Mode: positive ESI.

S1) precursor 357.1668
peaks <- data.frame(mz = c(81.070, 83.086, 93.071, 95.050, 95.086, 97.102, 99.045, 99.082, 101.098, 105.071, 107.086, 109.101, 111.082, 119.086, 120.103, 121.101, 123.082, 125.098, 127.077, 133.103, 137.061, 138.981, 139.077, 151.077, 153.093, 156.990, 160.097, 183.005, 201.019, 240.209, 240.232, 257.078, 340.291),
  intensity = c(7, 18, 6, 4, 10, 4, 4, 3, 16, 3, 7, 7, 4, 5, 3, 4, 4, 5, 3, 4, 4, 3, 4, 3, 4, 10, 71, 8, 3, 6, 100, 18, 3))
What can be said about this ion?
Fragments with one fitting formula: 109.101 C8H13+, 107.086 C8H11+, 95.086 C7H11+, 83.086 C6H11+, 81.070 C6H9+. No formula scored well. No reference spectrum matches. Observed at 4.2 min.

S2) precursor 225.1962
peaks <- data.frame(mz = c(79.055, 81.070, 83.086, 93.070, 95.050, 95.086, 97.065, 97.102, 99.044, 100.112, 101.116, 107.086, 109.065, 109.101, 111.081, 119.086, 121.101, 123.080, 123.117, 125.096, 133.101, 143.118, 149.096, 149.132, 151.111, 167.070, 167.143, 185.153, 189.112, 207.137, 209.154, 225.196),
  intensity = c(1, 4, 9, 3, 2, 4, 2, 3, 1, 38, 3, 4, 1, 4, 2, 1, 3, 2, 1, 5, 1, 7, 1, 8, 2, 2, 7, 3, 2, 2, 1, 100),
  ion = c(NA, "C6H9+", "C6H11+ (piece *C1CCCCC1)", "C7H9+", "C6H7O+", "C7H11+", "C6H9O+", "C7H13+", NA, "C6H14N+ (piece *NC1CCCCC1)", NA, "C8H11+", NA, "C8H13+", "C7H11O+", NA, "C9H13+", "C8H11O+", NA, "C8H13O+", NA, "C7H15N2O+ (piece *NC(=O)NC1CCCCC1)", NA, "C11H17+ (loss of C2H8N2O)", "C10H15O+ (loss of C3H10N2)", NA, "C11H19O+ (loss of C2H6N2)", NA, NA, NA, NA, "C13H25N2O+ precursor"))
Which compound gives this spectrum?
Likely Dicyclohexylurea, O=C(NC1CCCCC1)NC1CCCCC1 (C13H24N2O, [M+H]+). Confidence 0.79. Observed at 4.2 min.
Chance of each structure for C13H24N2O [M+H]+: 0.79 Dicyclohexylurea, O=C(NC1CCCCC1)NC1CCCCC1; 0.21 other

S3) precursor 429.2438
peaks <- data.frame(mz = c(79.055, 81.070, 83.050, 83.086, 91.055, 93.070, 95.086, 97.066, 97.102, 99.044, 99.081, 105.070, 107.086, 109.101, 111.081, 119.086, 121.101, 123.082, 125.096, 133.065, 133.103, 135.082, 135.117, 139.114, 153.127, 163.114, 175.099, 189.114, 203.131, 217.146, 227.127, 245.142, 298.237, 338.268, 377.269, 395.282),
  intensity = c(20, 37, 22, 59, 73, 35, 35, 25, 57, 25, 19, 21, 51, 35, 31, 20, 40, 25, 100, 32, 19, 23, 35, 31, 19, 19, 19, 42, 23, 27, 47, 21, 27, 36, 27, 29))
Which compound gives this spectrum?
Fragments with one fitting formula: 135.117 C10H15+, 125.096 C8H13O+, 121.101 C9H13+, 119.086 C9H11+, 111.081 C7H11O+, 109.101 C8H13+, 107.086 C8H11+, 105.070 C8H9+, 99.081 C6H11O+, 99.044 C5H7O2+, 97.102 C7H13+, 95.086 C7H11+, 93.070 C7H9+, 91.055 C7H7+, 83.086 C6H11+, 81.070 C6H9+, 79.055 C6H7+. Often a marker: 91.055 (benzyl or tropylium); isomers are possible. Candidate ion formulas, none certain: C17H37N2O10+ (83% of fragment height). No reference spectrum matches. Observed at 4.3 min.

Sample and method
Source given for the study: environmental samples
Mass spectrometer: Q Exactive
Run details: extract: 50% ethanol swab; material: surface swab; setting: roommates apartment
Data set: MS Human Habitat Group 4
MassIVE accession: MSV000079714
